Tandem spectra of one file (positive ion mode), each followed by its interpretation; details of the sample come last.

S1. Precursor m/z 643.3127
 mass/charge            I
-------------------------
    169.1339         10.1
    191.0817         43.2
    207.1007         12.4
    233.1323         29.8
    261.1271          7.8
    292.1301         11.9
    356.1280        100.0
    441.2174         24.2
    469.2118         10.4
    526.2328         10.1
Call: Small ions: 169.1339 C9H17N2O+. No formula scored well. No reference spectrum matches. It comes off at 4.3 min.

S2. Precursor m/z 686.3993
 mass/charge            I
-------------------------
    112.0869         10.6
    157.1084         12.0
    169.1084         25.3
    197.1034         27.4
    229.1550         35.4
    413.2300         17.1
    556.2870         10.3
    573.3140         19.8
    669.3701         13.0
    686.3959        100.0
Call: Tentatively CCC(C)C(NC(=O)C1CCCN1C(=O)C(Cc1ccccc1)NC(=O)C1CCCN1C(=O)CNC(=O)C(N)CCCNC(=N)N)C(=O)O or a related isomer (C33H51N9O7, [M+H]+). Confidence 0.69. It comes off at 4.3 min.
Structure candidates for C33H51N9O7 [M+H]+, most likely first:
- CCC(C)C(NC(=O)C1CCCN1C(=O)C(Cc1ccccc1)NC(=O)C1CCCN1C(=O)CNC(=O)C(N)CCCNC(=N)N)C(=O)O: 0.69
- none of these: 0.31
Fragment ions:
- 112.0869: C5H10N3+
- 157.1084: C6H13N4O+
- 169.1084: C7H13N4O+
- 197.1034: C8H13N4O2+
- 229.1550: C11H21N2O3+
- 556.2870: C27H38N7O6+
- 573.3140: C27H41N8O6+
- 669.3701: C33H49N8O7+ loss of NH3
- 686.3959: C33H52N9O7+ (precursor)

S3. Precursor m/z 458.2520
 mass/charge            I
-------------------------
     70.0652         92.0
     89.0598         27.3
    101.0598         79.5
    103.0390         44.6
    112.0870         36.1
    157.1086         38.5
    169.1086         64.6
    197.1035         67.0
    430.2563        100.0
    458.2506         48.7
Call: Tentative composition C22H32N7O4+. Confidence 0.80. It comes off at 4.4 min.
Structure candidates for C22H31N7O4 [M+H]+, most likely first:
- N=C(N)NCCCC1NC(=O)CNC(=O)C2CCCN2C(=O)C(Cc2ccccc2)NC1=O (in silico): 0.08
- N=C(N)NCCCC1NC(=O)C(Cc2ccccc2)NC(=O)C2CCCN2C(=O)CNC1=O (in silico): 0.04
- none of these: 0.88
Fragment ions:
- 70.0652: C4H8N+
- 101.0598: C5H9O2+
- 103.0390: C4H7O3+
- 112.0870: C5H10N3+
- 157.1086: C6H13N4O+
- 169.1086: C7H13N4O+
- 197.1035: C8H13N4O2+
- 430.2563: C21H32N7O3+ loss of CO
- 458.2506: C22H32N7O4+ (precursor)

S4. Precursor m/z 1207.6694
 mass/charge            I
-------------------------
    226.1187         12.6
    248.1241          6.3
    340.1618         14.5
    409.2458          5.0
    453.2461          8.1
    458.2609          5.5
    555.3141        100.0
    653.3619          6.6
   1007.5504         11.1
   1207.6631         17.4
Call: Tentative composition C54H91N14O17+. Some main peaks are unassigned, so the spectrum may be mixed. It comes off at 4.4 min.

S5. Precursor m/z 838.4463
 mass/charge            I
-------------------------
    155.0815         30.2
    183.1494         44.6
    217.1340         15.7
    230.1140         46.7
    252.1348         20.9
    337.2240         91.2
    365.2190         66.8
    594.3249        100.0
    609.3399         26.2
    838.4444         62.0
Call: Tentatively CCC(C)C(NC(=O)C1CCCN1C(=O)CNC(=O)C1CCCN1C(=O)C(Cc1ccccc1)NC(=O)C1CCCN1)C(=O)N1CCCC1C(=O)NC(CC(N)=O)C(=O)O or a related isomer (C41H59N9O10, [M+H]+). Confidence 0.50. It comes off at 4.4 min.
Structure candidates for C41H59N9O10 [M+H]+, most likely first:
- CCC(C)C(NC(=O)C1CCCN1C(=O)CNC(=O)C1CCCN1C(=O)C(Cc1ccccc1)NC(=O)C1CCCN1)C(=O)N1CCCC1C(=O)NC(CC(N)=O)C(=O)O: 0.50
- CC(C)CC(NC(=O)C1CCCN1C(=O)CNC(=O)C1CCCN1C(=O)C(Cc1ccccc1)NC(=O)C1CCCN1)C(=O)N1CCCC1C(=O)NC(CC(N)=O)C(=O)O (in silico): 0.05
- none of these: 0.45
Fragment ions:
- 155.0815: C7H11N2O2+
- 183.1494: C10H19N2O+
- 217.1340: C13H17N2O+
- 230.1140: C9H16N3O4+
- 252.1348: C12H18N3O3+
- 337.2240: C17H29N4O3+
- 594.3249: C27H44N7O8+
- 838.4444: C41H60N9O10+ (precursor)

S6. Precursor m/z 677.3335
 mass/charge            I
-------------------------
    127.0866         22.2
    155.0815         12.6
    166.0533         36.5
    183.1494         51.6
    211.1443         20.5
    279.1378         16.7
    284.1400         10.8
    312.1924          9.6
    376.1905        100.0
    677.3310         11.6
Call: Small ions: 155.0815 C7H11N2O2+, 127.0866 C6H11N2O+. Candidate ion formulas, none certain: C32H49N6O8S+ (100% of fragment height). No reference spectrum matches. It comes off at 4.4 min.

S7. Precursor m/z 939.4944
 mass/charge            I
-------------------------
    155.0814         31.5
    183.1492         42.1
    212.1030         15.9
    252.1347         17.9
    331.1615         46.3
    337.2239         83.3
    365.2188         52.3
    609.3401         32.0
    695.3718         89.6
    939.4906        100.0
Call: C45H67N10O12+; most likely C45H66N10O12 as [M+H]+. No structure assigned. Confidence 0.89. It comes off at 4.4 min.
Fragment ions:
- 155.0814: C7H11N2O2+
- 183.1492: C10H19N2O+
- 212.1030: C9H14N3O3+
- 252.1347: C12H18N3O3+
- 337.2239: C17H29N4O3+
- 939.4906: C45H67N10O12+ (precursor)

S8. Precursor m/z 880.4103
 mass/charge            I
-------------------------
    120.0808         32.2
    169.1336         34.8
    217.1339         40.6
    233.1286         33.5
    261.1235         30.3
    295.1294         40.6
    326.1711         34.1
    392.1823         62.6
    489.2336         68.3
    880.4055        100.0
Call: Small ions: 169.1336 C9H17N2O+, 120.0808 C8H10N+. Commonly read as 120.0808 (phenylalanine immonium), though other structures fit. No formula scored well. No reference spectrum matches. It comes off at 4.4 min.

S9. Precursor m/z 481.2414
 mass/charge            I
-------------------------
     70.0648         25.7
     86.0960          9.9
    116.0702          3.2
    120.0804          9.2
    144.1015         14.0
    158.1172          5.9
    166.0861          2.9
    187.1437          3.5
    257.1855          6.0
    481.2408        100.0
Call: Small ions: 120.0804 C8H10N+, 116.0702 C5H10NO2+, 86.0960 C5H12N+, 70.0648 C4H8N+. Commonly read as 120.0804 (phenylalanine immonium), 86.0960 (leucine or isoleucine immonium), 70.0648 (proline immonium), though other structures fit. No formula scored well. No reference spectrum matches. It comes off at 4.4 min.

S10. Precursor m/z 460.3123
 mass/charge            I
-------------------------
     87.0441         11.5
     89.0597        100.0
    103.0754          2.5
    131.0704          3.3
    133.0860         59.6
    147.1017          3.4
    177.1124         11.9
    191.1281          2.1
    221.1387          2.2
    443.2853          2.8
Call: C20H46NO10+; most likely C20H42O10 as [M+NH4]+. No structure assigned. Confidence 0.87. It comes off at 4.4 min.
Structure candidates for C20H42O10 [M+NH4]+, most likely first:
- PEG-10EO, CCOCCOCCOCCOCCOCCOCCOCCOCCOCCO: 0.32
- none of these: 0.68
Fragment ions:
- 87.0441: C4H7O2+
- 89.0597: C4H9O2+
- 177.1124: C8H17O4+

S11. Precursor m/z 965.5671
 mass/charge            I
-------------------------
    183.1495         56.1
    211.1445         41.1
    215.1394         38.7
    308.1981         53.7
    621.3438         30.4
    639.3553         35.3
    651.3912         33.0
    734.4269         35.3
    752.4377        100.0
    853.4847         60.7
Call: C45H77N10O13+; most likely C45H76N10O13 as [M+H]+. No structure assigned. Confidence 0.83. It comes off at 4.4 min.
Structure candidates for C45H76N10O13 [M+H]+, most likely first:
- CCC(C)C(N)C(=O)N1CCCC1C(=O)N1CCCC1C(=O)NC(CC(C)C)C(=O)NC(C(=O)NC(CCC(N)=O)C(=O)NC(C(=O)N1CCCC1C(=O)NC(C(=O)O)C(C)C)C(C)O)C(C)O: 0.51
- none of these: 0.49
Fragment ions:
- 183.1495: C10H19N2O+
- 211.1445: C11H19N2O2+
- 215.1394: C10H19N2O3+
- 853.4847: C43H65N8O10+

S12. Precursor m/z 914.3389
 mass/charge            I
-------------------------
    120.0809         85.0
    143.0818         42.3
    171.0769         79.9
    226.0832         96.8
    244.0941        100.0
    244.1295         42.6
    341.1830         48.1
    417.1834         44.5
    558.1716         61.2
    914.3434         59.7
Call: Small ions: 171.0769 C7H11N2O3+, 143.0818 C6H11N2O2+, 120.0809 C8H10N+. Commonly read as 120.0809 (phenylalanine immonium), though other structures fit. No formula scored well. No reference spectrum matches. It comes off at 4.4 min.

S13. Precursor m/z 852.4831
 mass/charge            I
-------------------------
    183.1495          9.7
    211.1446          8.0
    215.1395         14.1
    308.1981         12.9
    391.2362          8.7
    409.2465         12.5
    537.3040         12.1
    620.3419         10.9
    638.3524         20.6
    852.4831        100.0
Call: C39H66N9O12+; most likely C39H65N9O12 as [M+H]+. No structure assigned. Confidence 0.71. It comes off at 4.4 min.
Fragment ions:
- 183.1495: C10H19N2O+
- 211.1446: C11H19N2O2+
- 215.1395: C10H19N2O3+
- 391.2362: C21H27N8+
- 409.2465: C21H29N8O+
- 852.4831: C39H66N9O12+ (precursor)

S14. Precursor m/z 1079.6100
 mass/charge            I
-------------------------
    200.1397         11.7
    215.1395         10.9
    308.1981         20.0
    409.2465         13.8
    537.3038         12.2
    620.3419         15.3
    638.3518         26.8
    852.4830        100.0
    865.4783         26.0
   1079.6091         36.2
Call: Tentatively CCC(C)C(NC(=O)C(N)CC(N)=O)C(=O)N1CCCC1C(=O)N1CCCC1C(=O)NC(CC(C)C)C(=O)NC(C(=O)NC(CCC(N)=O)C(=O)NC(C(=O)N1CCCC1C(=O)NC(C(=O)O)C(C)C)C(C)O)C(C)O or a related isomer (C49H82N12O15, [M+H]+). Confidence 0.50. It comes off at 4.5 min.
Structure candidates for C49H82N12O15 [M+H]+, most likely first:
- CCC(C)C(NC(=O)C(N)CC(N)=O)C(=O)N1CCCC1C(=O)N1CCCC1C(=O)NC(CC(C)C)C(=O)NC(C(=O)NC(CCC(N)=O)C(=O)NC(C(=O)N1CCCC1C(=O)NC(C(=O)O)C(C)C)C(C)O)C(C)O: 0.23
- none of these: 0.77
Fragment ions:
- 200.1397: C9H18N3O2+
- 215.1395: C10H19N2O3+
- 1079.6091: C49H83N12O15+ (precursor)

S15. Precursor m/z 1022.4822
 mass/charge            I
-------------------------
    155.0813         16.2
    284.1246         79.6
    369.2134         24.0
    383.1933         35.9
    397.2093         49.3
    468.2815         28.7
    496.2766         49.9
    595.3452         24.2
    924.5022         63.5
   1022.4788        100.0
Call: Precursor loses H3PO4 to 924.5022. Small ions: 155.0813 C7H11N2O2+. No formula scored well. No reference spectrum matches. It comes off at 4.5 min.

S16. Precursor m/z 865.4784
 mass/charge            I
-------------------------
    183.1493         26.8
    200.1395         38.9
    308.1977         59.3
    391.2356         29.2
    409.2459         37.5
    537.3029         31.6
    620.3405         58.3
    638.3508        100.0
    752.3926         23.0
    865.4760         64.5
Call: No formula scored well. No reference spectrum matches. It comes off at 4.5 min.

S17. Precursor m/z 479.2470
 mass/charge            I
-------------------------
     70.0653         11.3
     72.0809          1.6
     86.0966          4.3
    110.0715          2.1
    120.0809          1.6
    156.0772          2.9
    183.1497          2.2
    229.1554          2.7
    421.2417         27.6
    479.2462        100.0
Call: Small ions: 156.0772 C6H10N3O2+, 120.0809 C8H10N+, 110.0715 C5H8N3+, 86.0966 C5H12N+, 72.0809 C4H10N+, 70.0653 C4H8N+. Commonly read as 86.0966 (leucine or isoleucine immonium), 70.0653 (proline immonium), though other structures fit. Candidate ion formulas, none certain: C18H35N6O9+ (100% of fragment height). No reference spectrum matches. It comes off at 4.5 min.

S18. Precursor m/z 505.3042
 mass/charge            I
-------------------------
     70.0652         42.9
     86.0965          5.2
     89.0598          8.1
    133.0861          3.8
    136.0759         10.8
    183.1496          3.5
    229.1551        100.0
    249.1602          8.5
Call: Tentatively CCC(C)C(NC(=O)C1CCCN1C(=O)C(NC(=O)C(N)Cc1ccc(O)cc1)C(C)CC)C(=O)O or a related isomer (C26H40N4O6, [M+H]+). Confidence 0.53. It comes off at 4.5 min.
Fragment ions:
- 70.0652: C4H8N+
- 86.0965: C5H12N+
- 136.0759: C8H10NO+
- 229.1551: C11H21N2O3+
- 249.1602: C14H21N2O2+

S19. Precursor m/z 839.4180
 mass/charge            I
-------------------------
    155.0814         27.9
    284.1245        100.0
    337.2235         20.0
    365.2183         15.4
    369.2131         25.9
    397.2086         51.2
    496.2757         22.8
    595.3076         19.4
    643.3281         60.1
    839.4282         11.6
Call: Small ions: 155.0814 C7H11N2O2+. No formula scored well. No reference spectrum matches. It comes off at 4.5 min.

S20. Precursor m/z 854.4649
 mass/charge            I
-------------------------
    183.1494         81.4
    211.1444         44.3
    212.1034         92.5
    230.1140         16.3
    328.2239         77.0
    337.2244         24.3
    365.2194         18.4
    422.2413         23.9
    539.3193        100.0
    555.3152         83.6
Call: C38H64N9O13+; most likely C38H63N9O13 as [M+H]+. No structure assigned. Confidence 0.82. It comes off at 4.5 min.
Fragment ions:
- 183.1494: C10H19N2O+
- 211.1444: C11H19N2O2+
- 212.1034: C9H14N3O3+
- 337.2244: C17H29N4O3+

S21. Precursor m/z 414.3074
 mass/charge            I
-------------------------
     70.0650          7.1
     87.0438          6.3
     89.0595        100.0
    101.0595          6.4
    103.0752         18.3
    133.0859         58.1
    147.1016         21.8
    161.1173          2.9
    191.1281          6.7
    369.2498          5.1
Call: Small ions: 147.1016 C7H15O3+, 103.0752 C5H11O2+, 101.0595 C5H9O2+, 89.0595 C4H9O2+, 87.0438 C4H7O2+, 70.0650 C4H8N+. Commonly read as 89.0595 (polyethylene glycol unit), though other structures fit. No formula scored well. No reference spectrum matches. It comes off at 4.5 min.

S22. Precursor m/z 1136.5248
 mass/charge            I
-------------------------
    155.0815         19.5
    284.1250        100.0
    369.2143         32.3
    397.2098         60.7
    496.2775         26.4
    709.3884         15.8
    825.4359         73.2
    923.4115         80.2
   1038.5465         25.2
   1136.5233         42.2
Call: Precursor loses H3PO4 to 1038.5465. Small ions: 155.0815 C7H11N2O2+. No formula scored well. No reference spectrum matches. It comes off at 4.6 min.

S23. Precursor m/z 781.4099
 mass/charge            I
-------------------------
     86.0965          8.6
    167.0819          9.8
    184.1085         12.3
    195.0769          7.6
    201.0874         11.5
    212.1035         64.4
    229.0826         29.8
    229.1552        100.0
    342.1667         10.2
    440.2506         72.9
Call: Small ions: 167.0819 C8H11N2O2+, 86.0965 C5H12N+. No formula scored well. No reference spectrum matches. It comes off at 4.6 min.

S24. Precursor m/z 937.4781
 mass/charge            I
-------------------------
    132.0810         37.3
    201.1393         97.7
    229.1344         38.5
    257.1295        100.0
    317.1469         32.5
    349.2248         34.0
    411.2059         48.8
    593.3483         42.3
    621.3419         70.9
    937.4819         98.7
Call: Small ions: 132.0810 C9H10N+. No formula scored well. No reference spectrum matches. It comes off at 4.6 min.

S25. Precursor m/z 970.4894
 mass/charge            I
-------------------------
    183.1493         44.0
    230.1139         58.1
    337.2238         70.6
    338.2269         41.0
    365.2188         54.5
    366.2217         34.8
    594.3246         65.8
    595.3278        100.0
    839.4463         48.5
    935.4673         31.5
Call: No formula scored well. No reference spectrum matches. It comes off at 4.6 min.

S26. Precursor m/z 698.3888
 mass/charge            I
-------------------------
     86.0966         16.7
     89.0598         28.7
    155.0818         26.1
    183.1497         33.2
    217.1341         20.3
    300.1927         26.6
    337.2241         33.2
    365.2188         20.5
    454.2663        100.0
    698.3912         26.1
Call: Tentative composition C35H52N7O8+. A better scan would help confirm this. Confidence 0.71. It comes off at 4.6 min.
Fragment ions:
- 86.0966: C5H12N+
- 155.0818: C7H11N2O2+
- 183.1497: C10H19N2O+
- 217.1341: C13H17N2O+
- 337.2241: C17H29N4O3+
- 365.2188: C18H29N4O4+
- 454.2663: C21H36N5O6+
- 698.3912: C35H52N7O8+ (precursor)

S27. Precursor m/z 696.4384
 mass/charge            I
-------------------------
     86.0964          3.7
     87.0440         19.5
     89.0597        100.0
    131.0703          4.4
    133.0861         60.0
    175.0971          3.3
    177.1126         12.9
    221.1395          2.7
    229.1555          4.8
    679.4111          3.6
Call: Likely HO-PEG15-OH, OCCOCCOCCOCCOCCOCCOCCOCCOCCOCCOCCOCCOCCOCCOCCO (C30H62O16, [M+NH4]+). Confidence 0.89. It comes off at 4.6 min.
Structure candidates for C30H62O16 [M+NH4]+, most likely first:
- HO-PEG15-OH, OCCOCCOCCOCCOCCOCCOCCOCCOCCOCCOCCOCCOCCOCCOCCO: 0.89
- none of these: 0.11
Fragment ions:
- 87.0440: C4H7O2+
- 89.0597: C4H9O2+ from *CCOCCO
- 131.0703: C6H11O3+
- 177.1126: C8H17O4+ from *CCOCCOCCOCCO

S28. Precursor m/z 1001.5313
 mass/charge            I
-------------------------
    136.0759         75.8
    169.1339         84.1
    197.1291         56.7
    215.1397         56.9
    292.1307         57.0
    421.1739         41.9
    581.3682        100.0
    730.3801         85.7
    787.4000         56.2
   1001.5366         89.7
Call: Tentatively CC(C)CC(NC(=O)C(NC(=O)C1CCCN1C(=O)C(CCC(=O)O)NC(=O)C(CCC(N)=O)NC(=O)C(N)Cc1ccc(O)cc1)C(C)C)C(=O)NCC(=O)N1CCCC1C(=O)NC(C(=O)O)C(C)C or a related isomer (C47H72N10O14, [M+H]+). Confidence 0.50. It comes off at 4.6 min.
Structure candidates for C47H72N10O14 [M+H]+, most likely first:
- CC(C)CC(NC(=O)C(NC(=O)C1CCCN1C(=O)C(CCC(=O)O)NC(=O)C(CCC(N)=O)NC(=O)C(N)Cc1ccc(O)cc1)C(C)C)C(=O)NCC(=O)N1CCCC1C(=O)NC(C(=O)O)C(C)C: 0.37
- none of these: 0.63
Fragment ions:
- 136.0759: C8H10NO+
- 169.1339: C9H17N2O+
- 197.1291: C10H17N2O2+
- 215.1397: C10H19N2O3+
- 292.1307: C15H14N7+
- 1001.5366: C47H73N10O14+ (precursor)

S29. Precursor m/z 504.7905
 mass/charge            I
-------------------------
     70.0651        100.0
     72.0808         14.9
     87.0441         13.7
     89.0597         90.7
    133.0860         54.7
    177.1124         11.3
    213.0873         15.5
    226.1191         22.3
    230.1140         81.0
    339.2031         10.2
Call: Small ions: 89.0597 C4H9O2+, 87.0441 C4H7O2+, 72.0808 C4H10N+, 70.0651 C4H8N+. Commonly read as 89.0597 (polyethylene glycol unit), 70.0651 (proline immonium), though other structures fit. No formula scored well. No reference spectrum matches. It comes off at 4.6 min.

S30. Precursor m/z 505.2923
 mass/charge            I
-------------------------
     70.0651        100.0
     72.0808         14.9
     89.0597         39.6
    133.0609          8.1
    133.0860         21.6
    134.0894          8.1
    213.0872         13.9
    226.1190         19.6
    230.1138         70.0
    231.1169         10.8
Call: Small ions: 89.0597 C4H9O2+, 72.0808 C4H10N+, 70.0651 C4H8N+. Commonly read as 89.0597 (polyethylene glycol unit), 70.0651 (proline immonium), though other structures fit. No formula scored well. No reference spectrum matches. It comes off at 4.6 min.

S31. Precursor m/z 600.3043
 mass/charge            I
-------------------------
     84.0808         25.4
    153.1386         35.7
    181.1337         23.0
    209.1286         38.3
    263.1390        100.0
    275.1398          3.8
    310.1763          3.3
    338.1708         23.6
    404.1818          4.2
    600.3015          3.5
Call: C30H42N5O8+; most likely C30H41N5O8 as [M+H]+. No structure assigned. Confidence 0.83. It comes off at 4.6 min.
Fragment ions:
- 84.0808: C5H10N+
- 153.1386: C9H17N2+
- 181.1337: C10H17N2O+
- 209.1286: C11H17N2O2+
- 263.1390: C14H19N2O3+
- 338.1708: C16H24N3O5+
- 404.1818: C20H26N3O6+
- 600.3015: C30H42N5O8+ (precursor)

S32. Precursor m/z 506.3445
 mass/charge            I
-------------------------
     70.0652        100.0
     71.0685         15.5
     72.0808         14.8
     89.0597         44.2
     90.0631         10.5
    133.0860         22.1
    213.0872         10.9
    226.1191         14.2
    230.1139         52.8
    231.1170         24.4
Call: Candidate ion formulas, none certain: C24H48N3O8+ (78% of fragment height). Under C24H48N3O8+: main product ions: 230.1139 C9H16N3O4+, 226.1191 C10H16N3O3+, 213.0872 C9H13N2O4+, 89.0597 C4H9O2+, 72.0808 C4H10N+, 70.0652 C4H8N+. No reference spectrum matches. It comes off at 4.6 min.

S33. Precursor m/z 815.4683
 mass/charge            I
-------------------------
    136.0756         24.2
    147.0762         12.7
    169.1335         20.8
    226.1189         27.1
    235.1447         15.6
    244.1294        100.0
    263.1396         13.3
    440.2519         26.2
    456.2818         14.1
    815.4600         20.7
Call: Small ions: 169.1335 C9H17N2O+, 147.0762 C5H11N2O3+, 136.0756 C8H10NO+. Commonly read as 136.0756 (tyrosine immonium), though other structures fit. No formula scored well. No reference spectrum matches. It comes off at 4.6 min.

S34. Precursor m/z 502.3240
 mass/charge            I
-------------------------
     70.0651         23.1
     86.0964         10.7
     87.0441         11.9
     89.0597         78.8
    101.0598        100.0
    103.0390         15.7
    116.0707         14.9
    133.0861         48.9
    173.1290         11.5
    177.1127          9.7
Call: Small ions: 173.1290 C8H17N2O2+, 116.0707 C5H10NO2+, 103.0390 C4H7O3+, 101.0598 C5H9O2+, 89.0597 C4H9O2+, 87.0441 C4H7O2+, 86.0964 C5H12N+, 70.0651 C4H8N+. Commonly read as 89.0597 (polyethylene glycol unit), 70.0651 (proline immonium), though other structures fit. Candidate ion formulas, none certain: C23H44N5O7+ (93% of fragment height). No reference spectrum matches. It comes off at 4.6 min.

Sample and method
Source: Escherichia coli
Acquired on: Orbitrap ID-X
Study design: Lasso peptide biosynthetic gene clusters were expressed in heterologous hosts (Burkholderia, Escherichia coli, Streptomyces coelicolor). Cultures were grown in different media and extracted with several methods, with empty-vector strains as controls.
Medium: M20
Method: Orbitrap ID-X LC-MS/MS
Extract: XAD resin
Title: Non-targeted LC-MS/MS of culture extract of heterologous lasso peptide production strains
